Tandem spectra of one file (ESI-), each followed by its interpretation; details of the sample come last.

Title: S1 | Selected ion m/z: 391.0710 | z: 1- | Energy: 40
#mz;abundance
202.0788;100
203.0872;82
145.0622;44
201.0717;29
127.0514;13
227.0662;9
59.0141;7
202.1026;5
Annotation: Fragments with one fitting formula: 145.0622 C5H9N2O3-, 127.0514 C5H7N2O2-, 59.0141 C2H3O2-. Retention time: 4.6 min.

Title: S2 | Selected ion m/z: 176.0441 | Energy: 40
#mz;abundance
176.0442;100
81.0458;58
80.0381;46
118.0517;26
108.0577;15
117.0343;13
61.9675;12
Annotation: [M+Na-2H]- of C6H9N3O2, probably histidine, NC(Cc1c[nH]cn1)C(=O)O. Likely class: Carboxylic acids and derivatives. This ion alone may not settle the call. Retention time: 4.6 min.

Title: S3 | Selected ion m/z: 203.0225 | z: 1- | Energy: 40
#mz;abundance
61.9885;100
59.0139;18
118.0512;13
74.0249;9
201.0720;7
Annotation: Ranked ion formulas (unconfirmed): C6H8N2O4P- (score 0.47, explains 72%). Fragments with one fitting formula: 74.0249 C2H4NO2-, 59.0139 C2H3O2-. The spectrum may be mixed. Retention time: 4.6 min.

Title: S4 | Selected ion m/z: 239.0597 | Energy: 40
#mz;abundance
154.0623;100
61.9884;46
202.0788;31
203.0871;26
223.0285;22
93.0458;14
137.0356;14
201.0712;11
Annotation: Fragments with one fitting formula: 154.0623 C6H8N3O2-, 93.0458 C5H5N2-. The spectrum may be mixed. Retention time: 4.6 min.

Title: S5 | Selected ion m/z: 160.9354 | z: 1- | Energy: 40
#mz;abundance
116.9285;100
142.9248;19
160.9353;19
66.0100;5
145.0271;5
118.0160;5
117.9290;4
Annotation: Likely inorganic or metal-containing ion. Retention time: 4.7 min.

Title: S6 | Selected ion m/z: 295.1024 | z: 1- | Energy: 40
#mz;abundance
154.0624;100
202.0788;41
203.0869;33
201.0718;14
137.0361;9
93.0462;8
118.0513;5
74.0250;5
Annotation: Fragments with one fitting formula: 154.0624 C6H8N3O2-, 118.0513 C4H8NO3-, 93.0462 C5H5N2-. Retention time: 4.7 min.

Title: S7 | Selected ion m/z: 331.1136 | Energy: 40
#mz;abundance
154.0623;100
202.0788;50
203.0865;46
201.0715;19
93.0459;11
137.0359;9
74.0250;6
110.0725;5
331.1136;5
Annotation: Fragments with one fitting formula: 154.0623 C6H8N3O2-, 93.0459 C5H5N2-, 74.0250 C2H4NO2-. Retention time: 4.7 min.

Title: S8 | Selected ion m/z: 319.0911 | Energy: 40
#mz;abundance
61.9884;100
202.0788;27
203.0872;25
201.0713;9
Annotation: Ranked ion formulas (unconfirmed): C8H20N2O9P- (score 0.50, explains 43%). Retention time: 4.7 min.

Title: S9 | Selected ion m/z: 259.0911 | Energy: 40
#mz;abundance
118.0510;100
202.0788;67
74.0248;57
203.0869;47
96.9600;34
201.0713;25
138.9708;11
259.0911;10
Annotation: Best ion formula, uncertain: C8H14F3N2O4-. This ion alone may not settle the call. Retention time: 4.7 min.

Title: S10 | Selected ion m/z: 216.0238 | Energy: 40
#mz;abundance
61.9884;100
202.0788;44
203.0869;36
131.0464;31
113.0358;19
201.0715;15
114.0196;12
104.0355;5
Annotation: No annotation. Retention time: 4.7 min.

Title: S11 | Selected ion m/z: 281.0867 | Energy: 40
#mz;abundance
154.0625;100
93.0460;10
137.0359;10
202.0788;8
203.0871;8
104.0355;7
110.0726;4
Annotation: Fragments with one fitting formula: 154.0625 C6H8N3O2-, 104.0355 C3H6NO3-, 93.0460 C5H5N2-. Retention time: 4.7 min.

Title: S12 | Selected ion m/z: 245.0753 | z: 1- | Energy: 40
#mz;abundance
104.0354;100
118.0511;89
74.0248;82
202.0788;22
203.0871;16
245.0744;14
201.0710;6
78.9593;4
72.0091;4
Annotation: Fragments with one fitting formula: 118.0511 C4H8NO3-, 104.0354 C3H6NO3-, 74.0248 C2H4NO2-. Commonly read as 74.0248 (glycinate), though other structures fit. Retention time: 4.7 min.

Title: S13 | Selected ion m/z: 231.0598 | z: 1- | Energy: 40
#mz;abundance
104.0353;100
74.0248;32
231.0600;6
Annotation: Fragments with one fitting formula: 104.0353 C3H6NO3-, 74.0248 C2H4NO2-. Commonly read as 74.0248 (glycinate), though other structures fit. Retention time: 4.7 min.

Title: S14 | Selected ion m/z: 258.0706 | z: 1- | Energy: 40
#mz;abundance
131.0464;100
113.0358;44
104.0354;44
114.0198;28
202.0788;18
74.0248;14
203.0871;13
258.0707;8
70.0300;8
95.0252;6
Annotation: Fragments with one fitting formula: 114.0198 C4H4NO3-, 113.0358 C4H5N2O2-, 104.0354 C3H6NO3-. Retention time: 4.7 min.

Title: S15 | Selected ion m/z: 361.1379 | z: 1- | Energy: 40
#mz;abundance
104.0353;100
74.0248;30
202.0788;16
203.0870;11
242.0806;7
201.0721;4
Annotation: Ranked ion formulas (unconfirmed): C11H26N2O9P- (score 0.18, explains 70%). Fragments with one fitting formula: 104.0353 C3H6NO3-, 74.0248 C2H4NO2-. Commonly read as 74.0248 (glycinate), though other structures fit. Retention time: 4.7 min.

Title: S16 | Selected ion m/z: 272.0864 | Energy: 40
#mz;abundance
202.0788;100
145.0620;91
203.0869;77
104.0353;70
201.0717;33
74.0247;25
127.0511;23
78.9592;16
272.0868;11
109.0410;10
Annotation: Fragments with one fitting formula: 145.0620 C5H9N2O3-, 104.0353 C3H6NO3-, 74.0247 C2H4NO2-. Commonly read as 74.0247 (glycinate), though other structures fit. Retention time: 4.7 min.

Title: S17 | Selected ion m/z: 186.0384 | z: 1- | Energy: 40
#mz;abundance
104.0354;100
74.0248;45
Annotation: [M-H+HCOONa]- of C4H9NO3; best candidate, uncertain: threonine, CC(O)C(N)C(=O)O. This ion alone may not settle the call. Retention time: 4.7 min.

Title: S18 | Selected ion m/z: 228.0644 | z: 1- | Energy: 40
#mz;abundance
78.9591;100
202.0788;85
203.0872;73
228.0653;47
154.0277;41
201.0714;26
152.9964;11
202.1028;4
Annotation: Peaks explained: 154.0277 C3H9NO4P-, 152.9964 C3H6O5P-, 78.9591 O3P-. Composition C6H15NO6P-; not identified further. Retention time: 4.7 min.

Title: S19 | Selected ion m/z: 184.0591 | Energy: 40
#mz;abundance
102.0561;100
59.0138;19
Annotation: Likely formula C5H11NO2 ([M-H+HCOONa]-, ion C6H11NNaO4-). This ion alone may not settle the call. Retention time: 4.7 min.

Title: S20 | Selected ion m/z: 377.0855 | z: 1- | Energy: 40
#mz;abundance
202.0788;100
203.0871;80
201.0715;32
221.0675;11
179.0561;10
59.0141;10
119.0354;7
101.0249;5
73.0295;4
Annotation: Fragments with one fitting formula: 119.0354 C4H7O4-, 101.0249 C4H5O3-, 59.0141 C2H3O2-. Retention time: 4.7 min.

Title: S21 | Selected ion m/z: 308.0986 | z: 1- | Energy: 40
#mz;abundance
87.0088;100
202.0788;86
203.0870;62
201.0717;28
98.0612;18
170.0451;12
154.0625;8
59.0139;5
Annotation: Assigned ions: 170.0451 C7H8NO4-, 98.0612 C5H8NO-, 87.0088 C3H3O3-, 59.0139 C2H3O2-. [M-H]- of C11H19NO9; best candidate, uncertain: N-acetylneuraminate, CC(=O)NC1C(O)CC(O)(C(=O)O)OC1C(O)C(O)CO. Some main peaks are unassigned, so the spectrum may be mixed. Retention time: 4.7 min.

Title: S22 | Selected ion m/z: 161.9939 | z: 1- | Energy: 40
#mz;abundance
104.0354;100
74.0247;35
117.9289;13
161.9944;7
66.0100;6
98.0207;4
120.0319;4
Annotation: Unassigned. Retention time: 4.7 min.

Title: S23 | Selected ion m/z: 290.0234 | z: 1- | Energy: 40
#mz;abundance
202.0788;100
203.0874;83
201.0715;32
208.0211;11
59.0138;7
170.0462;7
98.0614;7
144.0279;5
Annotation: Fragments with one fitting formula: 59.0138 C2H3O2-. Retention time: 4.8 min.

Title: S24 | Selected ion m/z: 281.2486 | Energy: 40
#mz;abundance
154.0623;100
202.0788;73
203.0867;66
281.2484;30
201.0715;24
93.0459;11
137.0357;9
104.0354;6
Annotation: Composition C18H33O2-; not identified further. Some main peaks are unassigned, so the spectrum may be mixed. The spectrum may be mixed. Retention time: 4.8 min.

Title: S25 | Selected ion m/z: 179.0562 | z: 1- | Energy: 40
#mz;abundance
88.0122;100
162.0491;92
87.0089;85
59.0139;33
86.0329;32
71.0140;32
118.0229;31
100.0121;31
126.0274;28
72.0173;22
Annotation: Likely formula C6H12O6 ([M-H]-, ion C6H11O6-). Some main peaks are unassigned, so the spectrum may be mixed. Retention time: 4.8 min.

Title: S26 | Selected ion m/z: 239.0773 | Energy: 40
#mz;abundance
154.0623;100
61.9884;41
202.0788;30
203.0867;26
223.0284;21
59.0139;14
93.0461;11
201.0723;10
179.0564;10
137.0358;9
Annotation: Composition C8H15O8-; not identified further. This ion alone may not settle the call. Some main peaks are unassigned, so the spectrum may be mixed. The spectrum may be mixed. Retention time: 4.8 min.

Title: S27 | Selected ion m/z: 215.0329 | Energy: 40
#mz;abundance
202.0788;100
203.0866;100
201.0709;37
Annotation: Composition C6H12ClO6-; not identified further. This ion alone may not settle the call. Some main peaks are unassigned, so the spectrum may be mixed. Retention time: 4.8 min.

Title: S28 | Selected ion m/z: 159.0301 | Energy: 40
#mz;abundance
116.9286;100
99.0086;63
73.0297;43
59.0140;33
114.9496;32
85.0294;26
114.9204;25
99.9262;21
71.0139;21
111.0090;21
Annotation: Composition C6H7O5-; not identified further. Retention time: 4.8 min.

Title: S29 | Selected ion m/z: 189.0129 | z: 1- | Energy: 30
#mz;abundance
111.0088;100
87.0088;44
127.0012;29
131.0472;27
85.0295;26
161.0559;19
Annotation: Not annotated. Retention time: 4.8 min.

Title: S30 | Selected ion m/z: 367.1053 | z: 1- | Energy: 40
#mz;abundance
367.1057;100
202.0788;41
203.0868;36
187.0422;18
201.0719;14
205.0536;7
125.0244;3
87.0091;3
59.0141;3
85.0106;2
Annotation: Mass differences fit C6H10O5 to 205.0536, C6H12O6 to 187.0422. Fragments with one fitting formula: 125.0244 C6H5O3-, 87.0091 C3H3O3-, 59.0141 C2H3O2-. Retention time: 4.8 min.

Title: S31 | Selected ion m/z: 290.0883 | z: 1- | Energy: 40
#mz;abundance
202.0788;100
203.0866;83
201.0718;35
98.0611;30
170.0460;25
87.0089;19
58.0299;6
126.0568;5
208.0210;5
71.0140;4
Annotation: Best ion formula, uncertain: C11H16NO8-. Some main peaks are unassigned, so the spectrum may be mixed. Retention time: 4.8 min.

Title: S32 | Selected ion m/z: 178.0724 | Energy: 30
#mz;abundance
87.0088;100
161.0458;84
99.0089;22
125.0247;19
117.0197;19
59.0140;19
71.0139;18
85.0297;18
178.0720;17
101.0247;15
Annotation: Mass differences fit NH3 to 161.0458, C3H9NO2 to 87.0088. Fragments with one fitting formula: 161.0458 C6H9O5-, 117.0197 C4H5O4-, 87.0088 C3H3O3-. Commonly read as 161.0458 (hexose fragment), though other structures fit. The spectrum may be mixed. Retention time: 4.8 min.

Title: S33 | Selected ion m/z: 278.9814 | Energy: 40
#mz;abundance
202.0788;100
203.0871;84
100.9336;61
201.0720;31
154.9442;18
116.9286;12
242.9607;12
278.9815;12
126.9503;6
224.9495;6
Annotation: Mass differences fit 2 H2O to 242.9607, C6H10O5 to 116.9286. Retention time: 4.8 min.

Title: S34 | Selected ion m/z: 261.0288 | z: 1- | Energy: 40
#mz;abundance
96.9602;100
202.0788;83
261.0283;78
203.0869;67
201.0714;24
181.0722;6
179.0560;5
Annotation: Fragment formulas: 181.0722 C6H13O6-, 96.9602 HO4S-. Best ion formula, uncertain: C6H13O9S-. Retention time: 4.8 min.

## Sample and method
MS platform: Thermo Orbitrap Exploris 120
Preparation in this study: Cells extracted with cold 80% methanol, sonicated, dried and reconstituted. HILIC (Z-HILIC) LC with Orbitrap Exploris 120, negative ESI, full scan m/z 70-1050 at 120000 resolution, data-dependent MS2.
Run type: pooled QC
Run details: material: Tumor cells; chromatography: HILIC; Atlantis Premier BEH Z-HILIC Column (2.1 × 100 mm, 1.7 μm)
Project: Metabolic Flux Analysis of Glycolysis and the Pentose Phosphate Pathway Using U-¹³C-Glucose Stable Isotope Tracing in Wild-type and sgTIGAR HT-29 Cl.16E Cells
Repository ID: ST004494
